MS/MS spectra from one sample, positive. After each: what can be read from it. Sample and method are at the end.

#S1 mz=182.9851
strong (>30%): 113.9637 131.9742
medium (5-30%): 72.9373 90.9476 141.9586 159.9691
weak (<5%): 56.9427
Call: Likely inorganic or metal-containing ion. Elutes at 1.3 min.

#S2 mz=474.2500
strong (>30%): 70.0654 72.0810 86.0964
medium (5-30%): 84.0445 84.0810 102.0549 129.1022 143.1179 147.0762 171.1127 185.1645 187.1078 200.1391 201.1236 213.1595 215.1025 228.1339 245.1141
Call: Low-mass fragments fit 147.0762 C5H11N2O3+, 143.1179 C7H15N2O+, 129.1022 C6H13N2O+, 102.0549 C4H8NO2+, 86.0964 C5H12N+, 84.0810 C5H10N+, 84.0445 C4H6NO+, 72.0810 C4H10N+, 70.0654 C4H8N+. Often a marker: 86.0964 (leucine or isoleucine immonium), 70.0654 (proline immonium); isomers are possible. No formula scored well. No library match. Elutes at 1.3 min.

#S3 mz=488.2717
strong (>30%): 70.0654 [C4H8N+] 72.0810 [C4H10N+] 73.0286 [C3H5O2+] 86.0965 [C5H12N+]
medium (5-30%): 84.0446 [C4H6NO+] 84.0812 [C5H10N+] 89.0594 [C4H9O2+] 129.1020 [C6H13N2O+] 133.0864 [C6H13O3+] 143.1187 [C7H15N2O+] 147.0767 [C5H11N2O3+] 171.1136 [C8H15N2O2+] 171.1497 [C9H19N2O+] 187.0718 [C7H11N2O4+] 199.1810 [C11H23N2O+] 227.0671 [C9H11N2O5+] 229.1191 [C10H17N2O4+] 244.0929 [C9H14N3O5+]
Call: Best ion formula, uncertain: C21H38N5O8+. Elutes at 1.4 min.

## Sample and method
Source given for the study: environmental samples
Acquired on: Q Exactive
Preparation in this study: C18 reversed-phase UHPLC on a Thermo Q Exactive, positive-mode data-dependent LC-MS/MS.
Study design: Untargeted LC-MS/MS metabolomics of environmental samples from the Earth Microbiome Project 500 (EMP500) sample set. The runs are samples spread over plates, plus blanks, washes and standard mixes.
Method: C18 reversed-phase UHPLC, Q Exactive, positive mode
Dataset: EMP 500 Metabolomics
Tags: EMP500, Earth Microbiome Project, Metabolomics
